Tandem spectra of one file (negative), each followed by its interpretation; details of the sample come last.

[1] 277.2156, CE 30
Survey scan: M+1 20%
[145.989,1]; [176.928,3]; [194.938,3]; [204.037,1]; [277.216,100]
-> Ion formula probably C18H29O2-. Eluted at 102 s.

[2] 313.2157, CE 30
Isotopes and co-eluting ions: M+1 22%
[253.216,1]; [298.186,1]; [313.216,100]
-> Ion formula probably C21H29O2-. A better scan would help confirm this. Eluted at 103 s.

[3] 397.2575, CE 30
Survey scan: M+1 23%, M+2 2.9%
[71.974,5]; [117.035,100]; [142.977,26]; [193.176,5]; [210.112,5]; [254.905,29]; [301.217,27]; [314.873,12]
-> Ion formula probably C22H37O6-. A better scan would help confirm this. Confidence 0.81. Eluted at 104 s.
Annotated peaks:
- m/z 117.035 C8H5O-
- m/z 301.217 C20H29O2-

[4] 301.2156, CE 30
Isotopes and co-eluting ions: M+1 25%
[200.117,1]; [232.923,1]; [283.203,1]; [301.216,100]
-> Ion formula probably C20H29O2-. Eluted at 104 s.

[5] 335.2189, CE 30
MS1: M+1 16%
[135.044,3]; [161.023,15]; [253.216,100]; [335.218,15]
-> Formula candidates: C20H31O4- (score 0.53, explains 88%). The first would be C20H32O4 as [M-H]-. If C20H31O4-: fragment formulas: 253.216 C16H29O2-, 161.023 C9H5O3-. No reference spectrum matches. Eluted at 104 s.

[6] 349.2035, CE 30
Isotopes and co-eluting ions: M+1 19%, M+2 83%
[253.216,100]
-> Ion formula C20H29O5-; adduct and structure open. A better scan would help confirm this. Eluted at 105 s.

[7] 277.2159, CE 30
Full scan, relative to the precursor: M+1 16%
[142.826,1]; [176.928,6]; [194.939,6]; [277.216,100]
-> Ion formula probably C18H29O2-. Eluted at 105 s.

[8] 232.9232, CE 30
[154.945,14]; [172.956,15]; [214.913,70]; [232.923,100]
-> Likely inorganic or metal-containing ion. Confidence 0.80. Eluted at 105 s.

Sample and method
Organism: Homo sapiens
Mass spectrometer: Thermo Q Exactive Plus Orbitrap
Preparation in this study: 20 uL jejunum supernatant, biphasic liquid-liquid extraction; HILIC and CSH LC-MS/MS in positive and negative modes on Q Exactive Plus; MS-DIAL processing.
Run details: method: CSH, negative mode; material: jejunum lumen supernatant; time: time point 8; factor: Time point 8
Dataset: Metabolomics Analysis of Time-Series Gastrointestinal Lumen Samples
